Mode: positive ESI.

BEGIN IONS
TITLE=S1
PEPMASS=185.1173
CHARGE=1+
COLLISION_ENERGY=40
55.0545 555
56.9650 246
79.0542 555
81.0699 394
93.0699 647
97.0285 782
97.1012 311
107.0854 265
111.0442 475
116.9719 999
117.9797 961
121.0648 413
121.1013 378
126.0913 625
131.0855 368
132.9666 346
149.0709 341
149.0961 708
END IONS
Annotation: Ion formula C10H17O3+; adduct and structure open. The spectrum may be mixed. tR 6.8 min.
Peaks:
55.0545 = C4H7+
79.0542 = C6H7+
81.0699 = C6H9+
93.0699 = C7H9+ loss of C3H8O3
97.0285 = C5H5O2+ loss of C5H12O
97.1012 = C7H13+ loss of C3H4O3
107.0854 = C8H11+ loss of C2H6O3
111.0442 = C6H7O2+ loss of C4H10O
121.0648 = C8H9O+ loss of C2H8O2
121.1013 = C9H13+ loss of CH2O2 + H2O
131.0855 = C10H11+ loss of 3 H2O
149.0961 = C10H13O+ loss of 2 H2O

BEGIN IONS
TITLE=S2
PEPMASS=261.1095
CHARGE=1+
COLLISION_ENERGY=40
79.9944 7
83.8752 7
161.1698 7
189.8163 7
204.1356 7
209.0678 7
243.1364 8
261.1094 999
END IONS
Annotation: Ion formula C13H18NaO4+; adduct and structure open. Another ion of the same compound would help confirm this. tR 6.8 min.

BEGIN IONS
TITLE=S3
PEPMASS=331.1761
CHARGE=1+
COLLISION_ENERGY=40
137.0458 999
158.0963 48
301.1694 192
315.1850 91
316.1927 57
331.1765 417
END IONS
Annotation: Formula candidates: C17H23N4O3+ (61% of fragment height). If right, neutral C17H22N4O3, [M+H]+. Assuming C17H23N4O3+: fragments: 158.0963 C11H12N+, 137.0458 C5H5N4O+. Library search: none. The spectrum may be mixed. tR 6.8 min.

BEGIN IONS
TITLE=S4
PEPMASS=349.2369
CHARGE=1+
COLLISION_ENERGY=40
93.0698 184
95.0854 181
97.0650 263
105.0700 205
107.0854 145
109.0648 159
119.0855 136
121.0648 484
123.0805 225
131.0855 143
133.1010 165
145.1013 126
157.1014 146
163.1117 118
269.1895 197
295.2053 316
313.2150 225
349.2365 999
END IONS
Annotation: Tentatively 20beta-dihydrocorticosterone, CC12CCC(=O)C=C1CCC1C2C(O)CC2(C)C(C(O)CO)CCC12 (C21H32O4, [M+H]+). Class: Steroids and steroid derivatives. tR 6.8 min.
Possible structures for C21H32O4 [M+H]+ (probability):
20beta-dihydrocorticosterone, CC12CCC(=O)C=C1CCC1C2C(O)CC2(C)C(C(O)CO)CCC12, p=51%
CC12CCC3C(CCC4=CC(=O)CC(O)C43C)C1CCC2C(O)CO, p=5%
something else, p=44%
Peaks:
93.0698 = C7H9+
95.0854 = C7H11+
97.0650 = C6H9O+
105.0700 = C8H9+
107.0854 = C8H11+
109.0648 = C7H9O+
119.0855 = C9H11+
121.0648 = C8H9O+
123.0805 = C8H11O+
131.0855 = C10H11+
133.1010 = C10H13+
145.1013 = C11H13+
157.1014 = C12H13+
163.1117 = C11H15O+
269.1895 = C19H25O+ loss of C2H8O3
295.2053 = C21H27O+ loss of 3 H2O
313.2150 = C21H29O2+ loss of 2 H2O
349.2365 = C21H33O4+ (precursor)

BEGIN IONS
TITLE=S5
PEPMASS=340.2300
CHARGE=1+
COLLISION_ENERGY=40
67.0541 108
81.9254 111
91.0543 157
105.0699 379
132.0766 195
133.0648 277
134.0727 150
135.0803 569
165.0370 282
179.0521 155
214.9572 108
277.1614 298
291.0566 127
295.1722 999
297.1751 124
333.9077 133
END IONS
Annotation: Precursor loses C2H7N to 295.1722. Formula candidates: C19H34NO2S+ (76% of fragment height). If right, neutral C19H33NO2S, [M+H]+. Assuming C19H34NO2S+: peaks explained: 295.1722 C17H27O2S+, 277.1614 C17H25OS+, 179.0521 C10H11OS+, 165.0370 C9H9OS+, 135.0803 C9H11O+, 133.0648 C9H9O+, 105.0699 C8H9+, 91.0543 C7H7+, 67.0541 C5H7+. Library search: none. tR 6.9 min.

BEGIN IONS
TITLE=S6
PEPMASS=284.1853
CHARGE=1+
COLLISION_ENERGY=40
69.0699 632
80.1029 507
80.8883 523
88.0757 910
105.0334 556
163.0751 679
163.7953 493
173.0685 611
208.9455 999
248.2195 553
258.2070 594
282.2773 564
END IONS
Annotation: Tentative composition C15H26NO4+. A better scan would help confirm this. tR 6.9 min.

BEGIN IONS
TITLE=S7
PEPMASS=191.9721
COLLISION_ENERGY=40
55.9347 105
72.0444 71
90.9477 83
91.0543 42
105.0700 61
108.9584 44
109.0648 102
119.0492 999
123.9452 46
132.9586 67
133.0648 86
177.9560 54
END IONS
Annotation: Likely inorganic or metal-containing ion. A better scan would help confirm this. tR 6.9 min.

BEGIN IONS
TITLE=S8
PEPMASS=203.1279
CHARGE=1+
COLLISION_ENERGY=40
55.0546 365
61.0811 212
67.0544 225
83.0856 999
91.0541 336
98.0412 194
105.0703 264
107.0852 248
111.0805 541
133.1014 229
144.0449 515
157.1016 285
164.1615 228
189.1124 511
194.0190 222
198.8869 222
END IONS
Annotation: Tentative composition C10H19O4+. tR 6.9 min.
Peaks:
55.0546 = C4H7+
67.0544 = C5H7+
83.0856 = C6H11+
91.0541 = C7H7+
105.0703 = C8H9+ loss of C2H10O4
107.0852 = C8H11+ loss of C2H8O4
111.0805 = C7H11O+ loss of C3H8O3
189.1124 = C9H17O4+ loss of CH2

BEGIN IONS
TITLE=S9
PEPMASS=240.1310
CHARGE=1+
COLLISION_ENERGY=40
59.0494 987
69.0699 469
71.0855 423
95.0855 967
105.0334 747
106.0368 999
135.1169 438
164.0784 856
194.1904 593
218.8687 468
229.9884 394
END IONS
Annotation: C13H19O4+; most likely C13H18O4 as [M+H]+. No structure assigned. The selected precursor is its M+1 isotope peak. tR 6.9 min.

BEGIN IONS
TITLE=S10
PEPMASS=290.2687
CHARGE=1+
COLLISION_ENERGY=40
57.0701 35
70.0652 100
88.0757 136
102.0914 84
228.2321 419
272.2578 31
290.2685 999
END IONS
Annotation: Tentatively 2-[decyl-[2-(2-hydroxyethoxy)ethyl]amino]ethanol, CCCCCCCCCCN(CCO)CCOCCO or a related isomer (C16H35NO3, [M+H]+). Class: Organonitrogen compounds. tR 6.9 min.
Possible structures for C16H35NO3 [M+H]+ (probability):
2-[decyl-[2-(2-hydroxyethoxy)ethyl]amino]ethanol, CCCCCCCCCCN(CCO)CCOCCO, p=69%
something else, p=31%
Peaks:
57.0701 = C4H9+
70.0652 = C4H8N+
88.0757 = C4H10NO+
102.0914 = C5H12NO+
228.2321 = C14H30NO+ loss of C2H6O2
272.2578 = C16H34NO2+ loss of H2O
290.2685 = C16H36NO3+ (precursor)

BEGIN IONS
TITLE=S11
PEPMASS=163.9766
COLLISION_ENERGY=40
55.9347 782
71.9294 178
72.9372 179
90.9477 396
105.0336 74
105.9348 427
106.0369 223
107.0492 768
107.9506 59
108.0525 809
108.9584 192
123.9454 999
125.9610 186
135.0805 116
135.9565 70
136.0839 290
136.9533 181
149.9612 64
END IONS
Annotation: Likely inorganic or metal-containing ion. tR 6.9 min.

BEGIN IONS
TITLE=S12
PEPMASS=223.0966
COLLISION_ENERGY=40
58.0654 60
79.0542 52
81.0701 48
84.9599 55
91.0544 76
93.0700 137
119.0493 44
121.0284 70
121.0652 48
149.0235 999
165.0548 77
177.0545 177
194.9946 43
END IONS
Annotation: Tentatively Diethyl phthalate, CCOC(=O)c1ccccc1C(=O)OCC (C12H14O4, [M+H]+). Class: Benzene and substituted derivatives. tR 7.0 min.
Possible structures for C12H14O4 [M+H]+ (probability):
Diethyl phthalate, CCOC(=O)c1ccccc1C(=O)OCC, p=70%
something else, p=30%
Peaks:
79.0542 = C6H7+
81.0701 = C6H9+
91.0544 = C7H7+
93.0700 = C7H9+
119.0493 = C8H7O+
121.0284 = C7H5O2+
121.0652 = C8H9O+
149.0235 = C8H5O3+ loss of C4H10O
165.0548 = C9H9O3+ loss of C3H6O
177.0545 = C10H9O3+ loss of C2H6O

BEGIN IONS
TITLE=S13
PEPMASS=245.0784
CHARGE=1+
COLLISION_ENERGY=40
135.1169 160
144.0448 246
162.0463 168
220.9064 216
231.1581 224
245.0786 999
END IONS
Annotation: Ion formula C12H14NaO4+; adduct and structure open. Another ion of the same compound would help confirm this. tR 7.0 min.

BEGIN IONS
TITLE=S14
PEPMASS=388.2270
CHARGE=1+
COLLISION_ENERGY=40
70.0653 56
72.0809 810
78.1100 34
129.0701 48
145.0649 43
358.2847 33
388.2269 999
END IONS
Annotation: Tentatively 4-Hydroxytamoxifen, CCC(=C(c1ccc(O)cc1)c1ccc(OCCN(C)C)cc1)c1ccccc1 (C26H29NO2, [M+H]+). Class: Stilbenes. tR 7.1 min.
Possible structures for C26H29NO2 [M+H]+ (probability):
4-Hydroxytamoxifen, CCC(=C(c1ccc(O)cc1)c1ccc(OCCN(C)C)cc1)c1ccccc1, p=65%
Droloxifene, CCC(=C(c1ccc(OCCN(C)C)cc1)c1cccc(O)c1)c1ccccc1, p=15%
something else, p=20%
Peaks:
70.0653 = C4H8N+
72.0809 = C4H10N+
129.0701 = C10H9+
145.0649 = C10H9O+
388.2269 = C26H30NO2+ (precursor)

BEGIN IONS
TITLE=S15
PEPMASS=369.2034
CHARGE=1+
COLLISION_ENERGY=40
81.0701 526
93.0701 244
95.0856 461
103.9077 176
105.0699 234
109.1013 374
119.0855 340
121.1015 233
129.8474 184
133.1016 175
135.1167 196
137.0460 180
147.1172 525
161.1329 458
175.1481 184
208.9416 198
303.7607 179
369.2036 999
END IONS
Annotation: Tentatively Corticosterone, CC12CCC(=O)C=C1CCC1C2C(O)CC2(C)C(C(=O)CO)CCC12 (C21H30O4, [M+Na]+). Class: Steroids and steroid derivatives. Another ion of the same compound would help confirm this. The spectrum may be mixed. tR 7.1 min.
Peaks:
81.0701 = C6H9+
93.0701 = C7H9+
95.0856 = C7H11+
105.0699 = C8H9+
109.1013 = C8H13+
119.0855 = C9H11+
121.1015 = C9H13+
133.1016 = C10H13+
135.1167 = C10H15+
147.1172 = C11H15+
161.1329 = C12H17+
175.1481 = C13H19+
369.2036 = C21H30NaO4+ (precursor)

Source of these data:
Organism or sample type: Homo sapiens
Acquired on: Thermo Q Exactive HF-X Orbitrap
Treatment: beta-glucan
Material: monocytes (cultured cells)
Method: reversed phase C18, positive mode
Run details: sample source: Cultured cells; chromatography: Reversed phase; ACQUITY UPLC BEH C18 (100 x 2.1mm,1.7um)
Dataset: Lactate activates trained immunity by fueling the tricarboxylic acid cycle and regulating histone lactylation
